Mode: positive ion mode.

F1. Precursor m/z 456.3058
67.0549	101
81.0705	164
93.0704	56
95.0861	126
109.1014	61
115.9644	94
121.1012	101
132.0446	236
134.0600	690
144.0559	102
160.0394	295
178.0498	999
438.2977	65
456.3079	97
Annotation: Fragments with one fitting formula: 144.0559 C8H6N3+, 121.1012 C9H13+, 109.1014 C8H13+, 95.0861 C7H11+, 93.0704 C7H9+, 81.0705 C6H9+, 67.0549 C5H7+. It comes off at 414 s.

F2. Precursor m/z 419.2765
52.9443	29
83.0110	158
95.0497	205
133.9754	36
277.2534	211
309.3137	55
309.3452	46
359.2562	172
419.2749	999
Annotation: Neutral losses: C2H4O2 to 359.2562. Fragments with one fitting formula: 95.0497 C6H7O+. Candidate ion formulas, none certain: C23H40NaO5+ 0.11. It comes off at 418 s.

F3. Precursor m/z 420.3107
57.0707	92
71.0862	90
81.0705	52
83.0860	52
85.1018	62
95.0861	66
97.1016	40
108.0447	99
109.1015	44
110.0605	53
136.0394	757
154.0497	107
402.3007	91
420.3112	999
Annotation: Likely 2-hydroxy-5-(octadecanoylamino)benzoic acid, CCCCCCCCCCCCCCCCCC(=O)Nc1ccc(O)c(C(=O)O)c1 or a close isomer (C25H41NO4, [M+H]+). Likely class: Benzene and substituted derivatives. It comes off at 420 s.
Peak assignments: m/z 420.3112 C25H42NO4+ (precursor) | m/z 402.3007 C25H40NO3+ (loss of H2O) | m/z 154.0497 C7H8NO3+ | m/z 136.0394 C7H6NO2+ | m/z 110.0605 C6H8NO+ | m/z 109.1015 C8H13+ | m/z 108.0447 C6H6NO+ | m/z 97.1016 C7H13+ | m/z 95.0861 C7H11+ | m/z 85.1018 C6H13+ | m/z 83.0860 C6H11+ | m/z 81.0705 C6H9+ | m/z 71.0862 C5H11+ | m/z 57.0707 C4H9+
Candidates for C25H41NO4 [M+H]+, with the chance of each: 2-hydroxy-5-(octadecanoylamino)benzoic acid, CCCCCCCCCCCCCCCCCC(=O)Nc1ccc(O)c(C(=O)O)c1 (0.74) | none of these (0.26)

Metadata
Source: Homo sapiens
Mass spectrometer: Q Exactive
Sample metadata: treatment: anti-inflammatory diet; extract: methanol-water (1:1); time: visit T3; material: feces; clinical group: rheumatoid arthritis; method: C18 reverse phase, ESI positive, Q Exactive
Title: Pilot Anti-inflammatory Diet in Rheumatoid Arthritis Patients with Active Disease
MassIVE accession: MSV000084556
